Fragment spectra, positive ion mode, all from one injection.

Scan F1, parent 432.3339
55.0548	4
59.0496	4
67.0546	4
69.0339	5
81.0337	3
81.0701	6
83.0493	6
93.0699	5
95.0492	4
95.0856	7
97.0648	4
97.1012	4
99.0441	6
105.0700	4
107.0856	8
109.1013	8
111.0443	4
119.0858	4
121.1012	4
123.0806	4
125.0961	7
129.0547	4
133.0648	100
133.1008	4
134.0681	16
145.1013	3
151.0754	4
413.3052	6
Candidate ion formulas, none certain: C23H46NO6+ (score 0.13, explains 89%). Fragments with one fitting formula: 109.1013 C8H13+, 107.0856 C8H11+, 95.0856 C7H11+, 93.0699 C7H9+, 81.0701 C6H9+. Elutes at 3.5 min.

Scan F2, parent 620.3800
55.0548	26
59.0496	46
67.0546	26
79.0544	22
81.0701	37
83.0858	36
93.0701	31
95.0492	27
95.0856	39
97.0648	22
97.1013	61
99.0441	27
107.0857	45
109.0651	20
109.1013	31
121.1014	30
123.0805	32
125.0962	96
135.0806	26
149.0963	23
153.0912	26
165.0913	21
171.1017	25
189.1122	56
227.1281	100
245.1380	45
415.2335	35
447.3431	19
Candidate ion formulas, none certain: C34H54NO9+ (score 0.26, explains 100%). Fragments with one fitting formula: 109.1013 C8H13+, 107.0857 C8H11+, 97.1013 C7H13+, 95.0856 C7H11+, 93.0701 C7H9+, 83.0858 C6H11+, 81.0701 C6H9+, 79.0544 C6H7+, 67.0546 C5H7+, 59.0496 C3H7O+, 55.0548 C4H7+. Elutes at 3.5 min.

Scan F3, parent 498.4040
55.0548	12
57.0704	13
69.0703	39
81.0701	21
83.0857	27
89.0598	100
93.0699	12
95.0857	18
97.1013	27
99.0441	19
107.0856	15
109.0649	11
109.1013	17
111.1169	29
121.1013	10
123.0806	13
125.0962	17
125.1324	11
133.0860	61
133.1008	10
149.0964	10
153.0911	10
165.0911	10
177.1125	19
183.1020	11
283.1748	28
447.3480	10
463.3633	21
Tentatively CCCCCCCCCCCOCCOCCOCCOCCOCCOCCOCCO or a related isomer (C25H52O8, [M+NH4]+). Elutes at 3.5 min.
Peak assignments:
  55.0548 C4H7+
  57.0704 C4H9+
  69.0703 C5H9+
  81.0701 C6H9+
  83.0857 C6H11+
  89.0598 C4H9O2+
  93.0699 C7H9+
  95.0857 C7H11+
  97.1013 C7H13+
  99.0441 C5H7O2+
  107.0856 C8H11+
  109.0649 C7H9O+
  109.1013 C8H13+
  111.1169 C8H15+
  123.0806 C8H11O+
  125.0962 C8H13O+
  125.1324 C9H17+
  133.0860 C6H13O3+
  133.1008 C10H13+
  149.0964 C10H13O+
  153.0911 C9H13O2+
  165.0911 C10H13O2+
  177.1125 C8H17O4+
  183.1020 C10H15O3+
  283.1748 C12H27O7+
  463.3633 C25H51O7+ (loss of H2O + NH3)
Possible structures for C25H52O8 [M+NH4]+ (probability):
  CCCCCCCCCCCC(O)COCCOCCOCCOCCOCCOCCO (in silico), p=10%
  CCCCCCCCCCCOCCOCCOCCOCCOCCOCCOCCO, p=4%
  none of these, p=86%

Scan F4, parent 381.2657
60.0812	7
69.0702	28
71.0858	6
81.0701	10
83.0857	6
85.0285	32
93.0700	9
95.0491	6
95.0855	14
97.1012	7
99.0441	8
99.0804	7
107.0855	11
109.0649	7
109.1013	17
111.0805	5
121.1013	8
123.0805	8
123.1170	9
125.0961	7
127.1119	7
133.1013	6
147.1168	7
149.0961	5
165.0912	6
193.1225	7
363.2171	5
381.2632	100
Ion formula probably C22H37O5+. Elutes at 3.5 min.
Peak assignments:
  69.0702 C5H9+
  71.0858 C5H11+
  81.0701 C6H9+
  83.0857 C6H11+
  85.0285 C4H5O2+
  93.0700 C7H9+
  95.0491 C6H7O+
  95.0855 C7H11+
  97.1012 C7H13+
  99.0441 C5H7O2+
  99.0804 C6H11O+
  107.0855 C8H11+
  109.0649 C7H9O+
  109.1013 C8H13+
  111.0805 C7H11O+
  123.0805 C8H11O+
  123.1170 C9H15+
  125.0961 C8H13O+
  127.1119 C8H15O+
  133.1013 C10H13+
  147.1168 C11H15+
  149.0961 C10H13O+
  165.0912 C10H13O2+
  193.1225 C12H17O2+
  381.2632 C22H37O5+ precursor

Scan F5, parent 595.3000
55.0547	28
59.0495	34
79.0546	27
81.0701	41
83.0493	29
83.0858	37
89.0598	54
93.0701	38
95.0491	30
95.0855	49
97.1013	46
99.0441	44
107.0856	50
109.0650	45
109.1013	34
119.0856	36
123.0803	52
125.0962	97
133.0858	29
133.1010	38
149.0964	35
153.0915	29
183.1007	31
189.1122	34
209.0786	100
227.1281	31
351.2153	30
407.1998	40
Fragments with one fitting formula: 133.1010 C10H13+, 119.0856 C9H11+, 109.1013 C8H13+, 107.0856 C8H11+, 97.1013 C7H13+, 95.0855 C7H11+, 93.0701 C7H9+, 89.0598 C4H9O2+, 83.0858 C6H11+, 81.0701 C6H9+, 79.0546 C6H7+, 59.0495 C3H7O+, 55.0547 C4H7+. Elutes at 3.5 min.

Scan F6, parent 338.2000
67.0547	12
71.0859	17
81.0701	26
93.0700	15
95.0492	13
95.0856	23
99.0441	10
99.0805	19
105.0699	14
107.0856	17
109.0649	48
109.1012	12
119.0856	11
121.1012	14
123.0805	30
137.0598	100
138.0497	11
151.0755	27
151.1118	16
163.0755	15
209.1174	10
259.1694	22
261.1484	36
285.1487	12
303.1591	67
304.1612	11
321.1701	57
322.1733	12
Fragments with one fitting formula: 119.0856 C9H11+, 109.1012 C8H13+, 107.0856 C8H11+, 105.0699 C8H9+, 95.0856 C7H11+, 93.0700 C7H9+, 81.0701 C6H9+, 71.0859 C5H11+, 67.0547 C5H7+. Elutes at 3.6 min.

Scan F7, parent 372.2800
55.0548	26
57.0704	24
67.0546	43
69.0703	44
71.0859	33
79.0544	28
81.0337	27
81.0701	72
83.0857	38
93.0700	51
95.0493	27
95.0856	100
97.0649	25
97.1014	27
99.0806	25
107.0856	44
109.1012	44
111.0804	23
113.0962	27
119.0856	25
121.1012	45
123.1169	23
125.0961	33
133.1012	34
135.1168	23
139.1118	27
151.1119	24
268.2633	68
Fragments with one fitting formula: 135.1168 C10H15+, 133.1012 C10H13+, 123.1169 C9H15+, 119.0856 C9H11+, 109.1012 C8H13+, 107.0856 C8H11+, 97.1014 C7H13+, 95.0856 C7H11+, 93.0700 C7H9+, 83.0857 C6H11+, 81.0701 C6H9+, 79.0544 C6H7+, 71.0859 C5H11+, 69.0703 C5H9+, 67.0546 C5H7+, 57.0704 C4H9+, 55.0548 C4H7+. Elutes at 3.6 min.

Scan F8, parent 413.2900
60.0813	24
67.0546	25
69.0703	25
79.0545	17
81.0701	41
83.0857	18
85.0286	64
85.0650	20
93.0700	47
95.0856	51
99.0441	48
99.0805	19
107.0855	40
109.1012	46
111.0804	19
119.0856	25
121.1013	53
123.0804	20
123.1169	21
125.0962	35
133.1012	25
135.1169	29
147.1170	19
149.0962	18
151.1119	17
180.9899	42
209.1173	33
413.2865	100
Fragments with one fitting formula: 147.1170 C11H15+, 135.1169 C10H15+, 133.1012 C10H13+, 123.1169 C9H15+, 119.0856 C9H11+, 109.1012 C8H13+, 107.0855 C8H11+, 95.0856 C7H11+, 93.0700 C7H9+, 85.0286 C4H5O2+, 83.0857 C6H11+, 81.0701 C6H9+, 79.0545 C6H7+, 69.0703 C5H9+, 67.0546 C5H7+, 60.0813 C3H10N+. Elutes at 3.7 min.

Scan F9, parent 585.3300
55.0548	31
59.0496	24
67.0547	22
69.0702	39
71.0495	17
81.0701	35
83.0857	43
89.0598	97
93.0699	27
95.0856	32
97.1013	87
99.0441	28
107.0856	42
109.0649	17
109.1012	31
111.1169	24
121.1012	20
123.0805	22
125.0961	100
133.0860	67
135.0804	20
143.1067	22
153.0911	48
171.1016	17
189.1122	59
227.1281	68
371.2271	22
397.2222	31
Ion formula probably C30H49O11+. Elutes at 3.7 min.
Peak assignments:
  55.0548 C4H7+
  59.0496 C3H7O+
  67.0547 C5H7+
  69.0702 C5H9+
  71.0495 C4H7O+
  81.0701 C6H9+
  83.0857 C6H11+
  89.0598 C4H9O2+
  93.0699 C7H9+
  95.0856 C7H11+
  97.1013 C7H13+
  99.0441 C5H7O2+
  107.0856 C8H11+
  109.0649 C7H9O+
  109.1012 C8H13+
  111.1169 C8H15+
  123.0805 C8H11O+
  125.0961 C8H13O+
  133.0860 C6H13O3+
  135.0804 C9H11O+
  143.1067 C8H15O2+
  153.0911 C9H13O2+
  171.1016 C9H15O3+
  189.1122 C9H17O4+
  227.1281 C12H19O4+
  371.2271 C16H35O9+
  397.2222 C21H33O7+

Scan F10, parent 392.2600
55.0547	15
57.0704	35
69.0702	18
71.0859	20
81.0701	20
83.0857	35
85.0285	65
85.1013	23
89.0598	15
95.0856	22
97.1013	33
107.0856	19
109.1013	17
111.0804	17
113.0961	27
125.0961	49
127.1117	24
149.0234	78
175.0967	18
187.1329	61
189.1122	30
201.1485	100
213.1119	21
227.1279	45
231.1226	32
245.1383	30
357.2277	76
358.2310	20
Fragments with one fitting formula: 109.1013 C8H13+, 107.0856 C8H11+, 97.1013 C7H13+, 95.0856 C7H11+, 89.0598 C4H9O2+, 85.1013 C6H13+, 85.0285 C4H5O2+, 83.0857 C6H11+, 81.0701 C6H9+, 71.0859 C5H11+, 69.0702 C5H9+, 57.0704 C4H9+, 55.0547 C4H7+. Elutes at 3.7 min.

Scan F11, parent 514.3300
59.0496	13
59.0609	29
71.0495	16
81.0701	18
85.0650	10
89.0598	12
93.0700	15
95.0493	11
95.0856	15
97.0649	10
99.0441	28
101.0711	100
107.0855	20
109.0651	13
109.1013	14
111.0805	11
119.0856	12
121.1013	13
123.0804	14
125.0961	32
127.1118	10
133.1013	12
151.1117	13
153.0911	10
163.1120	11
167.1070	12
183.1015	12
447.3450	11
Fragments with one fitting formula: 133.1013 C10H13+, 119.0856 C9H11+, 109.1013 C8H13+, 107.0855 C8H11+, 101.0711 C4H9N2O+, 95.0856 C7H11+, 93.0700 C7H9+, 89.0598 C4H9O2+, 81.0701 C6H9+, 59.0609 C2H7N2+, 59.0496 C3H7O+. Elutes at 3.7 min.

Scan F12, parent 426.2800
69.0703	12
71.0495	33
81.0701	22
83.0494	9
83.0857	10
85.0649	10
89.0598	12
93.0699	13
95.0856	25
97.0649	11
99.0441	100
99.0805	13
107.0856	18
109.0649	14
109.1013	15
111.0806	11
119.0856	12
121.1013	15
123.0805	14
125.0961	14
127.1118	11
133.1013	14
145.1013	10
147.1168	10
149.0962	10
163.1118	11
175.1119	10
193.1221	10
Fragments with one fitting formula: 147.1168 C11H15+, 145.1013 C11H13+, 133.1013 C10H13+, 119.0856 C9H11+, 109.1013 C8H13+, 107.0856 C8H11+, 95.0856 C7H11+, 93.0699 C7H9+, 89.0598 C4H9O2+, 83.0857 C6H11+, 81.0701 C6H9+, 69.0703 C5H9+. Elutes at 3.7 min.

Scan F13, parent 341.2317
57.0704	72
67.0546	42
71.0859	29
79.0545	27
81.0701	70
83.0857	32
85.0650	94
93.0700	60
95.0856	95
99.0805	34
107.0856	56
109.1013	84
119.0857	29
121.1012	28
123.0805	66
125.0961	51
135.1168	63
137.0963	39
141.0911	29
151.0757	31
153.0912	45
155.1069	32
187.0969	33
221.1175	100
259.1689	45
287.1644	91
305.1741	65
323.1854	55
The ion is C19H33O5+. A better scan would help confirm this. Elutes at 3.7 min.
Peak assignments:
  57.0704 C4H9+
  67.0546 C5H7+
  71.0859 C5H11+
  79.0545 C6H7+
  81.0701 C6H9+
  83.0857 C6H11+
  85.0650 C5H9O+
  93.0700 C7H9+
  95.0856 C7H11+
  99.0805 C6H11O+
  107.0856 C8H11+
  109.1013 C8H13+
  119.0857 C9H11+
  123.0805 C8H11O+
  125.0961 C8H13O+
  135.1168 C10H15+
  137.0963 C9H13O+
  141.0911 C8H13O2+
  151.0757 C9H11O2+
  153.0912 C9H13O2+
  155.1069 C9H15O2+
  187.0969 C9H15O4+
  259.1689 C17H23O2+ (loss of C2H10O3)

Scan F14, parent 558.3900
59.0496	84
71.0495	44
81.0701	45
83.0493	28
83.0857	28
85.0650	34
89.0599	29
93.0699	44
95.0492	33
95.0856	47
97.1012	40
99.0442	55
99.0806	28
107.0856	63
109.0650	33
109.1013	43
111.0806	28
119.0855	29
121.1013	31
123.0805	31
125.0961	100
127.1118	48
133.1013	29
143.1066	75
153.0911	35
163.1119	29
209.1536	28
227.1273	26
Candidate ion formulas, none certain: C30H57NO6P+ (score 0.32, explains 100%). Fragments with one fitting formula: 133.1013 C10H13+, 119.0855 C9H11+, 109.1013 C8H13+, 107.0856 C8H11+, 97.1012 C7H13+, 95.0856 C7H11+, 93.0699 C7H9+, 89.0599 C4H9O2+, 83.0857 C6H11+, 81.0701 C6H9+, 59.0496 C3H7O+. Elutes at 3.7 min.

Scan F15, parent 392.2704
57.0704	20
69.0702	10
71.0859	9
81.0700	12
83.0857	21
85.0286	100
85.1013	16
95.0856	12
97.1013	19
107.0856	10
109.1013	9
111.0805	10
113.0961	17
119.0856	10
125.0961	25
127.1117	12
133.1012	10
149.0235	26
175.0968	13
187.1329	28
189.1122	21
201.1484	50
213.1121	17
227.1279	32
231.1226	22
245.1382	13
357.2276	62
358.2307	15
Fragments with one fitting formula: 133.1012 C10H13+, 119.0856 C9H11+, 109.1013 C8H13+, 107.0856 C8H11+, 97.1013 C7H13+, 95.0856 C7H11+, 85.1013 C6H13+, 85.0286 C4H5O2+, 83.0857 C6H11+, 81.0700 C6H9+, 71.0859 C5H11+, 69.0702 C5H9+, 57.0704 C4H9+. Elutes at 3.7 min.

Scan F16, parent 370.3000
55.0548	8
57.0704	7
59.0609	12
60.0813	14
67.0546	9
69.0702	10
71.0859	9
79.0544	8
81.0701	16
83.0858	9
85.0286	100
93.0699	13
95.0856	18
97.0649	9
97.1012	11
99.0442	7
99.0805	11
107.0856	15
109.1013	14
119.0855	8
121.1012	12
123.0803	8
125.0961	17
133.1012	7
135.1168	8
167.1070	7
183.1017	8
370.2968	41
Fragments with one fitting formula: 135.1168 C10H15+, 133.1012 C10H13+, 119.0855 C9H11+, 109.1013 C8H13+, 107.0856 C8H11+, 97.1012 C7H13+, 95.0856 C7H11+, 93.0699 C7H9+, 85.0286 C4H5O2+, 83.0858 C6H11+, 81.0701 C6H9+, 79.0544 C6H7+, 71.0859 C5H11+, 69.0702 C5H9+, 67.0546 C5H7+, 60.0813 C3H10N+, 59.0609 C2H7N2+, 57.0704 C4H9+, 55.0548 C4H7+. Elutes at 3.7 min.

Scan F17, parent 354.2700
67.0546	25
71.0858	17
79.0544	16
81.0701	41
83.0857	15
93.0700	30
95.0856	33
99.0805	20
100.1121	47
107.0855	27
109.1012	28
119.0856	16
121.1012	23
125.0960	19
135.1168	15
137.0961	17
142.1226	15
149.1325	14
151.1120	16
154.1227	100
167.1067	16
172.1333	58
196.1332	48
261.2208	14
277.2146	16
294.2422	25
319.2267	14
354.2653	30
Fragments with one fitting formula: 149.1325 C11H17+, 135.1168 C10H15+, 119.0856 C9H11+, 109.1012 C8H13+, 107.0855 C8H11+, 100.1121 C6H14N+, 95.0856 C7H11+, 93.0700 C7H9+, 83.0857 C6H11+, 81.0701 C6H9+, 79.0544 C6H7+, 71.0858 C5H11+, 67.0546 C5H7+. Elutes at 3.7 min.

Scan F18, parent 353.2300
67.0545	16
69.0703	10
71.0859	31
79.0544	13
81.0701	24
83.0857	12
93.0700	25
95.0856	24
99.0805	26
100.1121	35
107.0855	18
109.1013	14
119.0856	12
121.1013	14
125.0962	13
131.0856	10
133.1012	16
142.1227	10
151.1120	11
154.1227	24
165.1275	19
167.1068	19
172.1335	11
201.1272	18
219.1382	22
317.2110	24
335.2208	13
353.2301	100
Likely formula C20H32O5 ([M+H]+, ion C20H33O5+). A better scan would help confirm this. Elutes at 3.8 min.
Peak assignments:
  67.0545 C5H7+
  69.0703 C5H9+
  71.0859 C5H11+
  79.0544 C6H7+
  81.0701 C6H9+
  83.0857 C6H11+
  93.0700 C7H9+
  95.0856 C7H11+
  99.0805 C6H11O+
  107.0855 C8H11+
  109.1013 C8H13+
  119.0856 C9H11+
  125.0962 C8H13O+
  131.0856 C10H11+
  133.1012 C10H13+
  151.1120 C10H15O+
  165.1275 C11H17O+
  167.1068 C10H15O2+
  219.1382 C14H19O2+
  317.2110 C20H29O3+ (loss of 2 H2O)
  335.2208 C20H31O4+ (loss of H2O)
  353.2301 C20H33O5+ precursor

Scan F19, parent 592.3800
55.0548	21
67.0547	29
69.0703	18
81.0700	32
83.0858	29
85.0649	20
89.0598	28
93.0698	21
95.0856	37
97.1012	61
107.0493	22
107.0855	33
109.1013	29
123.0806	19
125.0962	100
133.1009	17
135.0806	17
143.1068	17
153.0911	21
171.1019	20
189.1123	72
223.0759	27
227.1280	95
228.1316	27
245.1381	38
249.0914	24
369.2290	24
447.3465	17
Fragments with one fitting formula: 133.1009 C10H13+, 109.1013 C8H13+, 107.0855 C8H11+, 97.1012 C7H13+, 95.0856 C7H11+, 93.0698 C7H9+, 89.0598 C4H9O2+, 83.0858 C6H11+, 81.0700 C6H9+, 69.0703 C5H9+, 67.0547 C5H7+, 55.0548 C4H7+. Elutes at 3.8 min.

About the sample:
Species: Homo sapiens
Mass spectrometer: Q Exactive
Extract: ethanol-water (9:1)
Method: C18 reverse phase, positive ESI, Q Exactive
Time: day 4
Material: feces
